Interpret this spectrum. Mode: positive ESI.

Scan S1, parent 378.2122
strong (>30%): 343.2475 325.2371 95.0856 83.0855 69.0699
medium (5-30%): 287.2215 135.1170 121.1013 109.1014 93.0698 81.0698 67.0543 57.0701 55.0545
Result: Tentative composition C17H32NO8+. This spectrum alone may not be enough to confirm it. (p = 0.65). It comes off at 6.7 min.
Peak assignments: 287.2215: C16H31O4+ (loss of CHNO4) | 135.1170: C10H15+ | 121.1013: C9H13+ | 109.1014: C8H13+ | 95.0856: C7H11+ | 93.0698: C7H9+ | 83.0855: C6H11+ | 81.0698: C6H9+ | 69.0699: C5H9+ | 67.0543: C5H7+ | 57.0701: C4H9+ | 55.0545: C4H7+

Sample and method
Sample origin: Mus musculus
Acquired on: Q Exactive
Project: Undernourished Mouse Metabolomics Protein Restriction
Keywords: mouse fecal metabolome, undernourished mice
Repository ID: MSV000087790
